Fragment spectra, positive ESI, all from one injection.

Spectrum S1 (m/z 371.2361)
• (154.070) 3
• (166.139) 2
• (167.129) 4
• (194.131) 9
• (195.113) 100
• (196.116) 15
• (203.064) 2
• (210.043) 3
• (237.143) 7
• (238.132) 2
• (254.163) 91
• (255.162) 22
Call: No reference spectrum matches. Tentative formulas, best first: C19H35N2O3S+ (score 0.26, explains 72%). It comes off at 0.3 min.

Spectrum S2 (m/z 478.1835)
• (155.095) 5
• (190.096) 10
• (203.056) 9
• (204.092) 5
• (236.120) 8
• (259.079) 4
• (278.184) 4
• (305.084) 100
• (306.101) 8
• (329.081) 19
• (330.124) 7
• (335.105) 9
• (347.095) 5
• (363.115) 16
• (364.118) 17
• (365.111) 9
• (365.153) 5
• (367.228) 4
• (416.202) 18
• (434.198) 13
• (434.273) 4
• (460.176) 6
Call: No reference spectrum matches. Tentative formulas, best first: C19H32N3O9S+ (score 0.11, explains 92%). It comes off at 0.4 min.

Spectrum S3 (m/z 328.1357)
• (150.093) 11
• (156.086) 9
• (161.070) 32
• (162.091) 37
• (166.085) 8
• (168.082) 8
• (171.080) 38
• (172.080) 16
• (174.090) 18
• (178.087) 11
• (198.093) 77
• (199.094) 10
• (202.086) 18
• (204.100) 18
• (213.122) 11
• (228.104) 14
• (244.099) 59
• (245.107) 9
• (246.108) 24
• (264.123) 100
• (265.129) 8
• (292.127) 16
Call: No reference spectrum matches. No confident formula. Low-mass fragments fit 168.082 C12H10N+. It comes off at 0.4 min.

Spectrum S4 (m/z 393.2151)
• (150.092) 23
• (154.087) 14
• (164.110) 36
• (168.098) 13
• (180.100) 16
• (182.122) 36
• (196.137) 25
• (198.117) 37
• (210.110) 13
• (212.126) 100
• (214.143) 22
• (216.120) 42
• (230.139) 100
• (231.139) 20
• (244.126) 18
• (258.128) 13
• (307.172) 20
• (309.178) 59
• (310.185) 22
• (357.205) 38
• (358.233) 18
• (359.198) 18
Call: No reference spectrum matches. No confident formula. Low-mass fragments fit 154.087 C8H12NO2+, 150.092 C9H12NO+. It comes off at 0.5 min.

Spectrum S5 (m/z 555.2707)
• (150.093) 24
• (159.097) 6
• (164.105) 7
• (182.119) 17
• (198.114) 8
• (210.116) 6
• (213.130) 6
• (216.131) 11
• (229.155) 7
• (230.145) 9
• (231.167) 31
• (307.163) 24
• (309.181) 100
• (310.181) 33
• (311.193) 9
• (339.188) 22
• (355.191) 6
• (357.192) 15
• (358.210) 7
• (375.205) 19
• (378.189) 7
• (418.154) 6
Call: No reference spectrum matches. No confident formula. Losses from the precursor: C6H12O6 to 375.205, C12H20O10 to 231.167. It comes off at 0.5 min.

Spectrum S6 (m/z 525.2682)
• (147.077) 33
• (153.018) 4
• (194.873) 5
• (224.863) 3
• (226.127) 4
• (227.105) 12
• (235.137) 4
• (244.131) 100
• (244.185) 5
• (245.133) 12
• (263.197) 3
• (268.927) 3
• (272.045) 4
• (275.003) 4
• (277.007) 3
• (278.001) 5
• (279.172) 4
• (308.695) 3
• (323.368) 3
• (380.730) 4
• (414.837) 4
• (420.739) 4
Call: C23H37N6O8+; most likely C23H36N6O8 as [M+H]+. No structure assigned. Likely class: Polypeptides. This scan alone may not settle the call. Confidence 0.80. It comes off at 1.2 min.

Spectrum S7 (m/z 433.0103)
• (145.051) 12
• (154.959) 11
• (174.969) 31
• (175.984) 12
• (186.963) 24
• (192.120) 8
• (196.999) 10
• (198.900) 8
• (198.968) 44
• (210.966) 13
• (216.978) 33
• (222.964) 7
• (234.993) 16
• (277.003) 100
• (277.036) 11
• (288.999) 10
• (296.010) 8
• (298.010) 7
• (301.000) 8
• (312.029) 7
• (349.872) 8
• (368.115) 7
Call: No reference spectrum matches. Tentative formulas, best first: C19H8F3N2O5S+ (score 0.38, explains 89%). It comes off at 1.3 min.

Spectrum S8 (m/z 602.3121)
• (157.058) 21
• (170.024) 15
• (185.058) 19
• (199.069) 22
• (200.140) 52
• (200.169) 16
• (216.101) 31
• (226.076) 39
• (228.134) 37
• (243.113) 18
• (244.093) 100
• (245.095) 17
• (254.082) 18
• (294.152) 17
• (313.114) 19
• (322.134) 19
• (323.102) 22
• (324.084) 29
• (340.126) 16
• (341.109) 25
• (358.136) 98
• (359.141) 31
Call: Assigned ions: 358.136 C13H20N5O7+, 228.134 C10H18N3O3+, 200.140 C9H18N3O2+. Tentatively CC(C)CC(NC(=O)C(CC(C)C)NC(=O)C(CC(N)=O)NC(=O)C(CCC(=O)O)NC(=O)C(N)CC(N)=O)C(=O)O or a related isomer (C25H43N7O10, [M+H]+). Confidence 0.51. It comes off at 3.0 min.
Possible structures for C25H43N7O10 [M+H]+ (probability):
CC(C)CC(NC(=O)C(CC(C)C)NC(=O)C(CC(N)=O)NC(=O)C(CCC(=O)O)NC(=O)C(N)CC(N)=O)C(=O)O (17%)
CCC(C)C(NC(=O)C(CC(N)=O)NC(=O)C(CCC(=O)O)NC(=O)C(N)CC(N)=O)C(=O)NC(CC(C)C)C(=O)O (in silico) (3%)
not listed (80%)

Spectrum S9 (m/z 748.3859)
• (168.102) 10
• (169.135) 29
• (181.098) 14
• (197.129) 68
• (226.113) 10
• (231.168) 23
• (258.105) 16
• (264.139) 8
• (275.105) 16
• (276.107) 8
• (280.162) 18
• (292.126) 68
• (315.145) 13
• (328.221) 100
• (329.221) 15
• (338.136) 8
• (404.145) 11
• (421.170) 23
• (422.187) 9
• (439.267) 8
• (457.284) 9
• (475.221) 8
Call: Assigned ions: 422.187 C15H28N5O9+, 280.162 C9H22N5O5+, 258.105 C5H16N5O7+, 197.129 C10H17N2O2+, 181.098 C9H13N2O2+, 168.102 C9H14NO2+. Tentative composition C35H54N7O11+. Confidence 0.57. It comes off at 3.5 min.
Possible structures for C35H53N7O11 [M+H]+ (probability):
CC(C)CC(NC(=O)C(NC(=O)C1CCCN1C(=O)C(CCC(=O)O)NC(=O)C(CCC(N)=O)NC(=O)C(N)Cc1ccc(O)cc1)C(C)C)C(=O)O (8%)
CC(C)CC(NC(=O)C(NC(=O)C1CCCN1C(=O)C(CCC(=O)O)NC(=O)C(Cc1ccc(O)cc1)NC(=O)C(N)CCC(N)=O)C(C)C)C(=O)O (in silico) (3%)
not listed (89%)

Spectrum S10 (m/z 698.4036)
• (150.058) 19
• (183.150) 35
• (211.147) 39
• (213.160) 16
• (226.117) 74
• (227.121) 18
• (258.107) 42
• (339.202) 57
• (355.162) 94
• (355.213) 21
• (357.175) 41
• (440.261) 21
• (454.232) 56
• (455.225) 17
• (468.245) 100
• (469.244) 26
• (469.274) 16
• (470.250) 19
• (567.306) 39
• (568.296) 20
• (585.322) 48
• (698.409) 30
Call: Assigned ions: 585.322 C26H45N6O9+, 468.245 C21H34N5O7+, 454.232 C20H32N5O7+. C32H56N7O10+; most likely C32H55N7O10 as [M+H]+. No structure assigned. Confidence 0.89. It comes off at 3.5 min.

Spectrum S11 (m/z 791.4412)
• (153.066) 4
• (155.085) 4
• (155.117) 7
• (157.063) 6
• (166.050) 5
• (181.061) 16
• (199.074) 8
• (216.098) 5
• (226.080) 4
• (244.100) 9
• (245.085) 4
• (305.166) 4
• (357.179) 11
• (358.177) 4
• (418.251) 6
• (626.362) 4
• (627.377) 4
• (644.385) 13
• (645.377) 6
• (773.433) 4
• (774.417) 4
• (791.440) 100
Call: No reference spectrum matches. No confident formula. Losses from the precursor: NH3 to 774.417, H2O to 773.433. Low-mass fragments fit 155.085 C12H11+. It comes off at 3.9 min.

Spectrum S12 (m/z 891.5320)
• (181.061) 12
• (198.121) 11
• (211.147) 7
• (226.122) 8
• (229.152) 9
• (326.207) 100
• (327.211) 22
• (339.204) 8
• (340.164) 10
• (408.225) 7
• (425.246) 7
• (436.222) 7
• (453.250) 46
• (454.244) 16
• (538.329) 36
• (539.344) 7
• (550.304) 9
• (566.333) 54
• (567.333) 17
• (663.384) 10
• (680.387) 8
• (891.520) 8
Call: Tentatively CCC(C)C(NC(=O)C(CC(N)=O)NC(=O)C(CCC(N)=O)NC(=O)C1CCCN1C(=O)C(N)CC(C)C)C(=O)N1CCCC1C(=O)N1CCCC1C(=O)NC(CC(C)C)C(=O)O or a related isomer (C42H70N10O11, [M+H]+). Confidence 0.51. It comes off at 4.1 min.
Possible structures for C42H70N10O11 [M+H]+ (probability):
CCC(C)C(NC(=O)C(CC(N)=O)NC(=O)C(CCC(N)=O)NC(=O)C1CCCN1C(=O)C(N)CC(C)C)C(=O)N1CCCC1C(=O)N1CCCC1C(=O)NC(CC(C)C)C(=O)O (13%)
not listed (87%)

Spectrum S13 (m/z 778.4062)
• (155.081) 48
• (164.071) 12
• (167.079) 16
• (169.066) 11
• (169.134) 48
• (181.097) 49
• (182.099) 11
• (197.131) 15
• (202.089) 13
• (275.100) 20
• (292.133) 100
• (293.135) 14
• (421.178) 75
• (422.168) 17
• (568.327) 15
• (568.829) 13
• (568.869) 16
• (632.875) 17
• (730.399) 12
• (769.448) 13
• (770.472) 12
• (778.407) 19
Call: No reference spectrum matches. No confident formula. Losses from the precursor: CH4S to 730.399. Low-mass fragments fit 169.134 C9H17N2O+. It comes off at 4.1 min.

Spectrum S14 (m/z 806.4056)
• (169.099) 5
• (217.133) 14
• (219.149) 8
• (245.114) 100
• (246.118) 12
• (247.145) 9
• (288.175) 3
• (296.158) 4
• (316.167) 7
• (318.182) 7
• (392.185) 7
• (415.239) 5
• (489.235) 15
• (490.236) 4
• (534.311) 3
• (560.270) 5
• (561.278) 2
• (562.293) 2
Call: Tentatively CC(NC(=O)C(NC(=O)C(N)Cc1ccccc1)C(C)C)C(=O)N1CCCC1C(=O)NC(Cc1ccccc1)C(=O)N1CCCC1C(=O)NC(CCC(=O)O)C(=O)O or a related isomer (C41H55N7O10, [M+H]+). Likely class: Carboxylic acids and derivatives. Confidence 0.60. It comes off at 4.1 min.
Possible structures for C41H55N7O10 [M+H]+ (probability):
CC(NC(=O)C(NC(=O)C(N)Cc1ccccc1)C(C)C)C(=O)N1CCCC1C(=O)NC(Cc1ccccc1)C(=O)N1CCCC1C(=O)NC(CCC(=O)O)C(=O)O (60%)
not listed (40%)

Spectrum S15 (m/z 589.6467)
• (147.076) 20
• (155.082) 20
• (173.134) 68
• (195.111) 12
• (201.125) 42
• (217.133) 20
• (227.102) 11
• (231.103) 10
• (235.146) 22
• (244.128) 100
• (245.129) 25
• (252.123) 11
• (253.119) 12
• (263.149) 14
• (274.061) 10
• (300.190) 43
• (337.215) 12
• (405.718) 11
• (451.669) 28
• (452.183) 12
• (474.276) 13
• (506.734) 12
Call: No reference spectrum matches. No confident formula. Low-mass fragments fit 147.076 C5H11N2O3+. It comes off at 4.4 min.

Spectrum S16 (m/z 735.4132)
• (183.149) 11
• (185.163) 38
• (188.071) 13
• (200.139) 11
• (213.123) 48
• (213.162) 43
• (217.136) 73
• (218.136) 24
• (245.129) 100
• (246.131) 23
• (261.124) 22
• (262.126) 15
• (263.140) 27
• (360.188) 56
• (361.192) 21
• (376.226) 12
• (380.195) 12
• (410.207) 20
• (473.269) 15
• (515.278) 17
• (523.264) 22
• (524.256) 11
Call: Tentatively CC(C)CC(N)C(=O)NC(C(=O)NC(Cc1ccc(O)cc1)C(=O)N1CCCC1C(=O)NC(Cc1ccccc1)C(=O)N1CCCC1C(=O)O)C(C)C or a related isomer (C39H54N6O8, [M+H]+). Confidence 0.52. It comes off at 4.4 min.
Possible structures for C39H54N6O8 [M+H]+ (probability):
CC(C)CC(N)C(=O)NC(C(=O)NC(Cc1ccc(O)cc1)C(=O)N1CCCC1C(=O)NC(Cc1ccccc1)C(=O)N1CCCC1C(=O)O)C(C)C (38%)
CCC(C)C(NC(=O)C(N)C(C)C)C(=O)NC(Cc1ccc(O)cc1)C(=O)N1CCCC1C(=O)NC(Cc1ccccc1)C(=O)N1CCCC1C(=O)O (in silico) (3%)
not listed (59%)

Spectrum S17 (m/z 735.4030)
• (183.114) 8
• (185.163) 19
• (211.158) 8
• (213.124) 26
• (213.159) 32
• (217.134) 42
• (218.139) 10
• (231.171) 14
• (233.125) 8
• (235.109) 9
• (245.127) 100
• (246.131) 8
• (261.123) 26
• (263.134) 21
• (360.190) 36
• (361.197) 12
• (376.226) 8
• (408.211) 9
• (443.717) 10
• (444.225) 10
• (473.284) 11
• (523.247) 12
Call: Tentatively CC(C)CC(N)C(=O)NC(C(=O)NC(Cc1ccc(O)cc1)C(=O)N1CCCC1C(=O)NC(Cc1ccccc1)C(=O)N1CCCC1C(=O)O)C(C)C or a related isomer (C39H54N6O8, [M+H]+). Likely class: Polypeptides. This scan alone may not settle the call. Confidence 0.51. It comes off at 4.5 min.
Possible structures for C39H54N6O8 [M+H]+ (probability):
CC(C)CC(N)C(=O)NC(C(=O)NC(Cc1ccc(O)cc1)C(=O)N1CCCC1C(=O)NC(Cc1ccccc1)C(=O)N1CCCC1C(=O)O)C(C)C (31%)
not listed (69%)

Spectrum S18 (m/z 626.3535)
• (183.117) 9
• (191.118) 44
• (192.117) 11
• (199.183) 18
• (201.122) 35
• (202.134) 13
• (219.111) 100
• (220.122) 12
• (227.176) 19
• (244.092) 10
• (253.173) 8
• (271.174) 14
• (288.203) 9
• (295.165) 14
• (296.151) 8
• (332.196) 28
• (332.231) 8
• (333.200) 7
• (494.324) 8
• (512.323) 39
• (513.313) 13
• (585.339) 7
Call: Fragments: 512.323 C28H42N5O4+, 191.118 C11H15N2O+. Tentative composition C33H48N5O7+. Confidence 0.56. It comes off at 4.5 min.
Possible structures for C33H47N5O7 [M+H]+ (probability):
CC(C)CC(NC(CCNC(=O)OCc1ccccc1)C(=O)O)C(=O)NC(Cc1ccccc1)C(=O)NCCN1CCOCC1 (8%)
CC(C)CC(N)C(=O)NC(CC(C)C)C(=O)NC(C)C(=O)NC(Cc1ccccc1)C(=O)NC(Cc1ccc(O)cc1)C(=O)O (in silico) (3%)
not listed (89%)

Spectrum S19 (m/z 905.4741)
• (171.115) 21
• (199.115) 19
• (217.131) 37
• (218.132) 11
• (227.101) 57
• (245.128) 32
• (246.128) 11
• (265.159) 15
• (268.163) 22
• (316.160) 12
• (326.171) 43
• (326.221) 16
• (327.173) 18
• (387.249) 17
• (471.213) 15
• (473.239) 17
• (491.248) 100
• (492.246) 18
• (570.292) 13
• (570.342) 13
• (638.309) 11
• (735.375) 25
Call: Peaks explained: 265.159 C19H21O+, 246.128 C18H16N+, 245.128 C14H17N2O2+. Tentative composition C46H65N8O11+. Confidence 0.58. It comes off at 4.7 min.
Possible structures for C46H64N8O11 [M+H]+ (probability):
CC(NC(=O)C(N)C(C)C)C(=O)N1CCCC1C(=O)NC(Cc1ccccc1)C(=O)N1CCCC1C(=O)NC(CCC(=O)O)C(=O)NC(C(=O)NC(Cc1ccccc1)C(=O)O)C(C)C (15%)
CC(NC(=O)C(NC(=O)C(N)Cc1ccccc1)C(C)C)C(=O)N1CCCC1C(=O)NC(Cc1ccccc1)C(=O)N1CCCC1C(=O)NC(CCC(=O)O)C(=O)NC(C(=O)O)C(C)C (4%)
not listed (81%)

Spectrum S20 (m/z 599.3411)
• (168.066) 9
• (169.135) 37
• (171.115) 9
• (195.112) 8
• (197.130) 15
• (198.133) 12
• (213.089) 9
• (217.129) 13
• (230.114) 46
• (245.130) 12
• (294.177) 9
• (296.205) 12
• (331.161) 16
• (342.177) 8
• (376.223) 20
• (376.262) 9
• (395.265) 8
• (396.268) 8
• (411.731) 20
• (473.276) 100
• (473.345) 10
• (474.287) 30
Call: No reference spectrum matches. No confident formula. Low-mass fragments fit 169.135 C9H17N2O+, 168.066 C8H10NO3+. It comes off at 4.9 min.

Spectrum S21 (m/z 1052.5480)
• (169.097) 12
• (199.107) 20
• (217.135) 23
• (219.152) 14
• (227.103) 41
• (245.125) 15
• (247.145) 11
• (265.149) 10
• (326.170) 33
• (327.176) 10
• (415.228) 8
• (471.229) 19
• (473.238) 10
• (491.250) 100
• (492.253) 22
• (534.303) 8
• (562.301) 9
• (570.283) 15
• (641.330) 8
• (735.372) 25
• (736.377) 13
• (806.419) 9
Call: Tentatively CC(NC(=O)C(NC(=O)C(N)Cc1ccccc1)C(C)C)C(=O)N1CCCC1C(=O)NC(Cc1ccccc1)C(=O)N1CCCC1C(=O)NC(CCC(=O)O)C(=O)NC(C(=O)NC(Cc1ccccc1)C(=O)O)C(C)C or a related isomer (C55H73N9O12, [M+H]+). Likely class: Carboxylic acids and derivatives. Confidence 0.63. It comes off at 5.1 min.
Possible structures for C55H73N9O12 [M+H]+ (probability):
CC(NC(=O)C(NC(=O)C(N)Cc1ccccc1)C(C)C)C(=O)N1CCCC1C(=O)NC(Cc1ccccc1)C(=O)N1CCCC1C(=O)NC(CCC(=O)O)C(=O)NC(C(=O)NC(Cc1ccccc1)C(=O)O)C(C)C (63%)
not listed (37%)

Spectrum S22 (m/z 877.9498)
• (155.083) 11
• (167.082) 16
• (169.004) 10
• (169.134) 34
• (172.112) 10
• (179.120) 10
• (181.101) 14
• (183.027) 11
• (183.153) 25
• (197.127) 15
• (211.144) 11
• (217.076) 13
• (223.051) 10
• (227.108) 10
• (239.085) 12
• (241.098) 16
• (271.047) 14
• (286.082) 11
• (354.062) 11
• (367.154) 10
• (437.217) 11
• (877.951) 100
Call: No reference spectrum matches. No confident formula. Low-mass fragments fit 172.112 C12H14N+, 169.134 C9H17N2O+. It comes off at 5.3 min.

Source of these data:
Source: Pseudomonas psychrophila
Study design: Pseudomonas psychrophila JB418 was grown on 10% cheese curd agar and extracted with acetonitrile for LC-MS/MS. Individual biological replicates, a pooled replicate, medium controls and solvent blanks were analysed.
Method: Bruker compact qTOF, 90% methanol
Medium: 10% cheese curd agar
Strain: JB418
Extract: acetonitrile
Data set: 20200311 Pseudomonas psychrophila sp JB418 MS2
MassIVE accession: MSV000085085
